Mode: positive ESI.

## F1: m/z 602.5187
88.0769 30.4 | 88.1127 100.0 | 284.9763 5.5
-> Fragments with one fitting formula: 88.1127 C5H14N+, 88.0769 C4H10NO+. No confident formula. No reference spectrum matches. RT = 14.1 min

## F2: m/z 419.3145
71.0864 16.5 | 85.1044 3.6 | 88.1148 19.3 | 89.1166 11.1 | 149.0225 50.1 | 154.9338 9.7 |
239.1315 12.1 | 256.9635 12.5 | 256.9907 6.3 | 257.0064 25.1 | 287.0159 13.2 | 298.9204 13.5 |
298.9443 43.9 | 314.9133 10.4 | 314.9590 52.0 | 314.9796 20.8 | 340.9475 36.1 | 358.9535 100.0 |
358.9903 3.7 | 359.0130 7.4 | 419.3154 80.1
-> Composition C26H43O4+; not identified further. A better scan would help confirm this. RT = 14.2 min

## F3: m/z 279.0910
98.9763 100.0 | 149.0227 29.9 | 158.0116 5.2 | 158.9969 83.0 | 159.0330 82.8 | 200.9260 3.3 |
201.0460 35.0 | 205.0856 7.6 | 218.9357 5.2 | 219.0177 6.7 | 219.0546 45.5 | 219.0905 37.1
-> Reads as metal adduct ion. Confidence 0.56. RT = 14.6 min

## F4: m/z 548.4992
102.1271 3.4 | 107.0498 17.4 = C7H7O+ | 149.0586 43.2 | 163.1136 6.4 | 167.0697 19.0 = C9H11O3+ | 205.1223 7.1 = C13H17O2+ |
317.1082 10.7 | 419.3536 91.2 = C27H47O3+ | 475.4171 100.0 = C31H55O3+ loss of C4H11N | 489.2541 19.7 | 531.4800 13.3 = C35H63O3+ loss of NH3 | 548.5038 98.2 = C35H66NO3+ precursor
-> [M+NH4]+ of C35H62O3; probably Irganox 1076, CCCCCCCCCCCCCCCCCCOC(=O)CCc1cc(C(C)(C)C)c(O)c(C(C)(C)C)c1 or a near isomer. Class: Fatty Acyls. Confidence 0.87. RT = 15.0 min.
Structure candidates for C35H62O3 [M+NH4]+, most likely first: 45% Irganox 1076, CCCCCCCCCCCCCCCCCCOC(=O)CCc1cc(C(C)(C)C)c(O)c(C(C)(C)C)c1; 3% octadecyl 3-(2,3-ditert-butyl-4-hydroxyphenyl)propanoate, CCCCCCCCCCCCCCCCCCOC(=O)CCc1ccc(O)c(C(C)(C)C)c1C(C)(C)C; 52% not listed

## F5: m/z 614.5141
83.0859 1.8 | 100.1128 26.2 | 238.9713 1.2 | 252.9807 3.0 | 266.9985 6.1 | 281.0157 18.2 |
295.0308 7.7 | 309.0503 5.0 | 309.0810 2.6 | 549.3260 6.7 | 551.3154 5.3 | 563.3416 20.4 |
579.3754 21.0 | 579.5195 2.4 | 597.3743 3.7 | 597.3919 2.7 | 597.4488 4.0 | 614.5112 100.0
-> Fragments with one fitting formula: 100.1128 C6H14N+, 83.0859 C6H11+. No confident formula. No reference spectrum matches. RT = 15.1 min

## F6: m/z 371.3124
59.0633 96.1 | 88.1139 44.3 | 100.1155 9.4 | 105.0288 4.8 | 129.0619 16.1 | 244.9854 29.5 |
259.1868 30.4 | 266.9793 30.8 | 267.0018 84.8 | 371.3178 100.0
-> Composition C22H43O4+; not identified further. A better scan would help confirm this. RT = 17.1 min

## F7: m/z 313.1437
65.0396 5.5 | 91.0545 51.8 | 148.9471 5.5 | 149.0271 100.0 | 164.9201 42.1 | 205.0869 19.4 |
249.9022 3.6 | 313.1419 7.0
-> Composition C19H21O4+; not identified further. A better scan would help confirm this. Some main peaks are unassigned, so the spectrum may be mixed. RT = 17.9 min

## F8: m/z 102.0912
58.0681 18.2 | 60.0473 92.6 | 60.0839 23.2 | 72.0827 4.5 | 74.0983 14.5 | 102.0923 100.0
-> Ion formula probably C5H12NO+. RT = 17.9 min

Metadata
Sample: run type: standard; material: lipid standards; method: reversed-phase LC-MS, positive mode, QTOF
Dataset: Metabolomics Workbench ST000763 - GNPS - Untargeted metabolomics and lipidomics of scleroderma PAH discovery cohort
